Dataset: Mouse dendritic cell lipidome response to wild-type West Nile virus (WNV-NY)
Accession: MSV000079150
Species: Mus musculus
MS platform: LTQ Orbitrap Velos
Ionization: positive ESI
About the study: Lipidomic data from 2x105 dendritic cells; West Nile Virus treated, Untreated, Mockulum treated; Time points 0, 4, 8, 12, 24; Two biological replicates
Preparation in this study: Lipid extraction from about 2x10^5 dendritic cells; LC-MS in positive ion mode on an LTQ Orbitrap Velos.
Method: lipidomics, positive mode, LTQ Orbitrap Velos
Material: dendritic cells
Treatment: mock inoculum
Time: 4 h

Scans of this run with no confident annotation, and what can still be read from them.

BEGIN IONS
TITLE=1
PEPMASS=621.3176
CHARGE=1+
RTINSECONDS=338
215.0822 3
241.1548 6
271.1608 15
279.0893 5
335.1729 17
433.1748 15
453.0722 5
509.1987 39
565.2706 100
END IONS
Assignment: The ion is C33H51O7P2+. This scan alone may not settle the call. Much of the strong signal is not assigned to this ion.

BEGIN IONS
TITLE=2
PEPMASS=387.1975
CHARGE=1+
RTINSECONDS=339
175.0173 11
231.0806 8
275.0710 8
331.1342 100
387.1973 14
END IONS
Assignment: Neutral losses: C4H8 to 331.1342. Formula candidates: C19H32O6P+ (score 0.14, explains 100%). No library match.

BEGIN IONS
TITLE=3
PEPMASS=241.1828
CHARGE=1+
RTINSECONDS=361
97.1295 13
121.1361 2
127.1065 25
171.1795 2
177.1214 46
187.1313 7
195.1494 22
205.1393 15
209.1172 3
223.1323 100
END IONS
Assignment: The ion is C14H25O3+. This scan alone may not settle the call. Much of the strong signal is not assigned to this ion.

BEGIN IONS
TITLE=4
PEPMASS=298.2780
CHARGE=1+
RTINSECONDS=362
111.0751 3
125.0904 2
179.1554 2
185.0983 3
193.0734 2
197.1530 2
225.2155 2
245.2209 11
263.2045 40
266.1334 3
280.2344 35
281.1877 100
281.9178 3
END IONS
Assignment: Ion formula probably C18H36NO2+. This scan alone may not settle the call. Much of the strong signal is not assigned to this ion.

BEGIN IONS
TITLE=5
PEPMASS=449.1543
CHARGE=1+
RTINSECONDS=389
147.1183 3
260.9952 14 C5H11O8P2+
337.0270 49 C11H15O8P2+
393.0905 100 C15H23O8P2+ (loss of C4H8)
449.1530 21 C19H31O8P2+ (precursor)
END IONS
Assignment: Ion formula probably C19H31O8P2+. This scan alone may not settle the call. Estimated probability 0.69.
Chance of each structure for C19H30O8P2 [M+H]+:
  CC(C)(C)c1ccc(OP2(=O)OCC3(COP(=O)(O)OC3)CO2)c(C(C)(C)C)c1 0.32
  other 0.68

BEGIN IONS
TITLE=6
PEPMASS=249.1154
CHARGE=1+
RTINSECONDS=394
193.0517 1
207.1039 3 C12H15O3+ (loss of C2H2O)
217.0883 33 C13H13O3+ (loss of CH4O)
217.1298 1
221.1198 1
234.0915 1
249.1151 100 C14H17O4+ (precursor)
END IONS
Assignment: Ion formula probably C14H17O4+. Estimated probability 0.83.

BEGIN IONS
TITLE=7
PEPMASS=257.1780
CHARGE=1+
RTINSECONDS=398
93.0708 5 C7H9+
95.0867 7 C7H11+
97.0660 4 C6H9O+
97.1021 5 C7H13+
109.1024 4 C8H13+
111.1181 6 C8H15+
121.1025 38 C9H13+
131.0870 5 C10H11+
139.1131 89 C9H15O+
144.1398 16
145.1027 9 C11H13+
149.0976 8
157.1239 5 C9H17O2+
159.1187 5 C12H15+ (loss of C2H10O4)
167.1087 6 C10H15O2+ (loss of C4H10O2)
171.1185 4 C13H15+ (loss of CH10O4)
183.1189 4
185.1191 72 C10H17O3+ (loss of C4H8O)
187.1136 7 C13H15O+ (loss of CH10O3)
203.1298 100 C10H19O4+ (loss of C4H6)
213.1663 6
239.1671 13 C14H23O3+ (loss of H2O)
END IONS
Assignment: C14H25O4+; most likely C14H24O4 as [M+H]+. No structure assigned. Estimated probability 0.76.
Chance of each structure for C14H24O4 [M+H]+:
  1,6-Dioxacyclohexadecane-7,16-dione, O=C1CCCCCCCCC(=O)OCCCCO1 0.07
  2,3-dimethyl-1,4-dioxacyclotetradecane-5,14-dione, CC1OC(=O)CCCCCCCCC(=O)OC1C 0.03
  other 0.90

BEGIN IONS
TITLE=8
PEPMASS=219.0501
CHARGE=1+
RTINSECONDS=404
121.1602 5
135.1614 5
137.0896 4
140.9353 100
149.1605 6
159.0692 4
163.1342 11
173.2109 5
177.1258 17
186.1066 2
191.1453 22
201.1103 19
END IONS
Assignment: Ion formula probably C12H11O2S+. This scan alone may not settle the call. Much of the strong signal is not assigned to this ion.

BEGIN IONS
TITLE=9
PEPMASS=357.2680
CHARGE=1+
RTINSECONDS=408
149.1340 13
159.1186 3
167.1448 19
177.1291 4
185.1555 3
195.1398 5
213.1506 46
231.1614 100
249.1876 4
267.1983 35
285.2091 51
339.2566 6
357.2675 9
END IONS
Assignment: Formula candidates: C20H37O5+ (score 0.85, explains 96%). If right, neutral C20H36O5, [M+H]+. Under C20H37O5+: assigned ions: 339.2566 C20H35O4+, 285.2091 C16H29O4+, 267.1983 C16H27O3+, 231.1614 C12H23O4+, 213.1506 C12H21O3+, 195.1398 C12H19O2+, 167.1448 C11H19O+, 149.1340 C11H17+. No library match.

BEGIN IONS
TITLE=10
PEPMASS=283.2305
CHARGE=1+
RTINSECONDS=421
95.0867 12 C7H11+
97.1023 3
109.1024 13 C8H13+
111.0817 2
123.1182 3
135.1183 4
165.1656 15 C12H21+
175.1500 13
183.1764 9 C12H23O+
193.1606 3
211.1716 21 C13H23O2+ (loss of C4H8O)
229.1823 100 C13H25O3+ (loss of C4H6)
283.2296 24 C17H31O3+ (precursor)
END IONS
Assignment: Ion formula probably C17H31O3+. Estimated probability 0.51.

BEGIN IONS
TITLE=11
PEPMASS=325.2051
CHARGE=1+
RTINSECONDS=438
167.1086 5 C10H15O2+
199.1349 6 C11H19O3+
235.1712 3
237.1148 10 C13H17O4+ (loss of C5H12O)
247.1723 3
249.0938 4
265.1828 44 C16H25O3+ (loss of C2H4O2)
275.1673 29 C17H23O3+ (loss of CH6O2)
291.2354 9
293.1779 100 C17H25O4+ (loss of CH4O)
END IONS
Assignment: C18H29O5+; most likely C18H28O5 as [M+H]+. No structure assigned. Estimated probability 0.88.

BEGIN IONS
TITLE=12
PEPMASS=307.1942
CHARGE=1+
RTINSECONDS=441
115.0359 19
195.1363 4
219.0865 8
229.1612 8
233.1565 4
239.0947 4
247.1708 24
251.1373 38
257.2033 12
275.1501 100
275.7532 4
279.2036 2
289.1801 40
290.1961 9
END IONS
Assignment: The ion is C18H27O4+. This scan alone may not settle the call. Much of the strong signal is not assigned to this ion.

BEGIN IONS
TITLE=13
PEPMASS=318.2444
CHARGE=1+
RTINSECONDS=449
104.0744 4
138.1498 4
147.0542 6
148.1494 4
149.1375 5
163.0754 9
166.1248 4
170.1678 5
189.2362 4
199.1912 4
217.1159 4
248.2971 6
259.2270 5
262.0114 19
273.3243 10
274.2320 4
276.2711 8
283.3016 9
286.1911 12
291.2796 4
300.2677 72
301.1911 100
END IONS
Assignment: Ion formula probably C18H33NNaO2+. This ion alone may not settle the call.

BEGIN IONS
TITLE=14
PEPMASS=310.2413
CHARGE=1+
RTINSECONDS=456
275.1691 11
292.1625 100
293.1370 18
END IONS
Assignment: Ion formula probably C18H32NO3+. This scan alone may not settle the call. Much of the strong signal is not assigned to this ion.

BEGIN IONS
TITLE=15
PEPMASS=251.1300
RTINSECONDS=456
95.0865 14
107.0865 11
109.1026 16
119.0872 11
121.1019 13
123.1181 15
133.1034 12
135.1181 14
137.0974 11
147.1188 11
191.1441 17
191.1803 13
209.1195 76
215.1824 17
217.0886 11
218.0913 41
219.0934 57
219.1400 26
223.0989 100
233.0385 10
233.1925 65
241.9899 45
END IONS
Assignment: Neutral losses: C2H4 to 223.0989, C2H2O to 209.1195, C5H8O4 to 119.0872. Low-mass fragments fit 147.1188 C11H15+, 135.1181 C10H15+, 133.1034 C10H13+, 123.1181 C9H15+, 121.1019 C9H13+, 119.0872 C9H11+, 109.1026 C8H13+, 107.0865 C8H11+, 95.0865 C7H11+. Formula: undetermined. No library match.

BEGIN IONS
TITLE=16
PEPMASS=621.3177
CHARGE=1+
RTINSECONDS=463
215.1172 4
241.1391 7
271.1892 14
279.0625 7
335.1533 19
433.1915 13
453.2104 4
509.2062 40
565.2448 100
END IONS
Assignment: The ion is C33H51O7P2+. This scan alone may not settle the call.

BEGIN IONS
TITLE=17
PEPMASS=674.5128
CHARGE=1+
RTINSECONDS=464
99.0815 4 C6H11O+
115.0767 12 C6H11O2+
117.0923 100 C6H13O2+
133.0870 4
145.0874 13 C7H13O3+
175.1347 34 C9H19O3+
233.1767 8 C12H25O4+
END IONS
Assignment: Likely PPG (11), CC(O)COC(C)COC(C)COC(C)COC(C)COC(C)COC(C)COC(C)COC(C)COC(C)COC(C)CO (C33H68O12, [M+NH4]+). Class: Organooxygen compounds. Estimated probability 0.71.
Chance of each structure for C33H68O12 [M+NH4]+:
  PPG (11), CC(O)COC(C)COC(C)COC(C)COC(C)COC(C)COC(C)COC(C)COC(C)COC(C)COC(C)CO 0.71
  other 0.29

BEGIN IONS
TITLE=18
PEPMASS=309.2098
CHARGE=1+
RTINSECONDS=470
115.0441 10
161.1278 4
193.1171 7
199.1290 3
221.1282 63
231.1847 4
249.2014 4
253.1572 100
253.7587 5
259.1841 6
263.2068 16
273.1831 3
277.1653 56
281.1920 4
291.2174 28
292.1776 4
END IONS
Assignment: The ion is C18H29O4+. This scan alone may not settle the call. Much of the strong signal is not assigned to this ion.

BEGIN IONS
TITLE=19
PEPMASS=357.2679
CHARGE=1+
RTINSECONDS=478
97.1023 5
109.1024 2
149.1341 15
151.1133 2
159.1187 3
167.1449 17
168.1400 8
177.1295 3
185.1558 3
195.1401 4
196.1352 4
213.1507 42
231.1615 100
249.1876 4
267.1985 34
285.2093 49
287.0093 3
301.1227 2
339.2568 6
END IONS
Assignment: Formula candidates: C20H37O5+ (score 0.76, explains 84%). If right, neutral C20H36O5, [M+H]+. Under C20H37O5+: peaks explained: 339.2568 C20H35O4+, 285.2093 C16H29O4+, 267.1985 C16H27O3+, 231.1615 C12H23O4+, 213.1507 C12H21O3+, 167.1449 C11H19O+, 149.1341 C11H17+, 97.1023 C7H13+. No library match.

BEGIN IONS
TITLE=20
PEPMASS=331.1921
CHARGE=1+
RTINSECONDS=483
175.1015 4
177.0930 3
231.1564 3
233.1361 4 C18H17+ (loss of C2H10O4)
253.1069 7
255.0855 4
271.2787 2
274.1376 51
275.1292 100 C16H19O4+ (loss of C4H8)
276.0069 2
285.2955 2
299.2048 3
303.2458 8
313.2605 16
314.3619 2
END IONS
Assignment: Ion formula probably C20H27O4+. Estimated probability 0.61.

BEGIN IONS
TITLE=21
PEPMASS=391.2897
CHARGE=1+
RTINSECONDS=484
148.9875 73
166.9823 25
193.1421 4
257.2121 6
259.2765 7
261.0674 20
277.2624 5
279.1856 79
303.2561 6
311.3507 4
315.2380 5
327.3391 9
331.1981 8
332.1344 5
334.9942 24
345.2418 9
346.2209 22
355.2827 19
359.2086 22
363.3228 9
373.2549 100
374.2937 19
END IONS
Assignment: Ion formula probably C24H39O4+. This scan alone may not settle the call. Much of the strong signal is not assigned to this ion.

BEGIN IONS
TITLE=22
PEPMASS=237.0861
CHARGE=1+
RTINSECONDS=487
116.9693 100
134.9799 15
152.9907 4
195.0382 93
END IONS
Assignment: Probably not a sample metabolite as such: calcium adduct ion, CaC8H21O3S+. Estimated probability 0.93.
